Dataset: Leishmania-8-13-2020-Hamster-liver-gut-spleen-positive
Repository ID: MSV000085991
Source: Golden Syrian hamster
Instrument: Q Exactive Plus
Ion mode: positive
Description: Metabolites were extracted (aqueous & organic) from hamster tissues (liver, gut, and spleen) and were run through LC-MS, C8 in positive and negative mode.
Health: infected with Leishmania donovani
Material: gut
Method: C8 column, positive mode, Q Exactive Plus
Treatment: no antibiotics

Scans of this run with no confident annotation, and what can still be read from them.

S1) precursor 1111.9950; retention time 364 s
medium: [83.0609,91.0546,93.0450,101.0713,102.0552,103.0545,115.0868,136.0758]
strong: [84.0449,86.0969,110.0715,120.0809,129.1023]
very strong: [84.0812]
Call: Low-mass fragments fit 120.0809 C8H10N+, 115.0868 C5H11N2O+, 110.0715 C5H8N3+, 103.0545 C8H7+, 102.0552 C4H8NO2+, 101.0713 C4H9N2O+, 93.0450 C5H5N2+, 91.0546 C7H7+, 86.0969 C5H12N+, 84.0812 C5H10N+, 84.0449 C4H6NO+, 83.0609 C4H7N2+.

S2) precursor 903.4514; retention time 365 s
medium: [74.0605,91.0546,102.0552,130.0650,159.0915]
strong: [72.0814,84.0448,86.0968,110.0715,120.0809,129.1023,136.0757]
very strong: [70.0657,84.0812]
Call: Low-mass fragments fit 159.0915 C10H11N2+, 130.0650 C9H8N+, 120.0809 C8H10N+, 110.0715 C5H8N3+, 102.0552 C4H8NO2+, 91.0546 C7H7+, 86.0968 C5H12N+, 84.0812 C5H10N+, 84.0448 C4H6NO+, 74.0605 C3H8NO+, 72.0814 C4H10N+, 70.0657 C4H8N+.

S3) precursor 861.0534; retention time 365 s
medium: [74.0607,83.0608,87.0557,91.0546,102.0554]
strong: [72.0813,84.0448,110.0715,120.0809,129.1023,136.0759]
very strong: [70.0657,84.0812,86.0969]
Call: Low-mass fragments fit 120.0809 C8H10N+, 102.0554 C4H8NO2+, 91.0546 C7H7+, 87.0557 C3H7N2O+, 86.0969 C5H12N+, 84.0812 C5H10N+, 84.0448 C4H6NO+, 83.0608 C4H7N2+, 74.0607 C3H8NO+, 72.0813 C4H10N+, 70.0657 C4H8N+.

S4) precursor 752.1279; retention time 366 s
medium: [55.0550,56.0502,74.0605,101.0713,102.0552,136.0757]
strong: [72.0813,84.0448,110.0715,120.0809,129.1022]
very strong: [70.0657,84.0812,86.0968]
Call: Low-mass fragments fit 120.0809 C8H10N+, 110.0715 C5H8N3+, 102.0552 C4H8NO2+, 101.0713 C4H9N2O+, 86.0968 C5H12N+, 84.0812 C5H10N+, 84.0448 C4H6NO+, 74.0605 C3H8NO+, 72.0813 C4H10N+, 70.0657 C4H8N+, 56.0502 C3H6N+, 55.0550 C4H7+.

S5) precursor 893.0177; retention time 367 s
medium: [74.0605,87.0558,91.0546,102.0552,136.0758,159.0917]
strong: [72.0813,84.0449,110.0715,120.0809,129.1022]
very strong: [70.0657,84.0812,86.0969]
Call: Low-mass fragments fit 159.0917 C10H11N2+, 120.0809 C8H10N+, 110.0715 C5H8N3+, 102.0552 C4H8NO2+, 91.0546 C7H7+, 87.0558 C3H7N2O+, 86.0969 C5H12N+, 84.0812 C5H10N+, 84.0449 C4H6NO+, 74.0605 C3H8NO+, 72.0813 C4H10N+, 70.0657 C4H8N+.

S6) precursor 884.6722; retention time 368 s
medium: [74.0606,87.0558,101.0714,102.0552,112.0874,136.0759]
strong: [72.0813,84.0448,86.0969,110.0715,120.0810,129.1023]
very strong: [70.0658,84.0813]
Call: Low-mass fragments fit 120.0810 C8H10N+, 102.0552 C4H8NO2+, 101.0714 C4H9N2O+, 87.0558 C3H7N2O+, 86.0969 C5H12N+, 84.0813 C5H10N+, 84.0448 C4H6NO+, 74.0606 C3H8NO+, 72.0813 C4H10N+, 70.0658 C4H8N+.

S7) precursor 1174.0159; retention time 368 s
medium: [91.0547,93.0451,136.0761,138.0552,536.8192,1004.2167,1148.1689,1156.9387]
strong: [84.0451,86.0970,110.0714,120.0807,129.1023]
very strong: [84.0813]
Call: Low-mass fragments fit 136.0761 C8H10NO+, 120.0807 C8H10N+, 110.0714 C5H8N3+, 93.0451 C5H5N2+, 91.0547 C7H7+, 86.0970 C5H12N+, 84.0813 C5H10N+, 84.0451 C4H6NO+.

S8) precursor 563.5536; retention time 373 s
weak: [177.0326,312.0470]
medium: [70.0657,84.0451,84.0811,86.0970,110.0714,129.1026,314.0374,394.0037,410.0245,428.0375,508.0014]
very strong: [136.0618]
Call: Low-mass fragments fit 110.0714 C5H8N3+, 86.0970 C5H12N+, 84.0811 C5H10N+, 84.0451 C4H6NO+, 70.0657 C4H8N+.
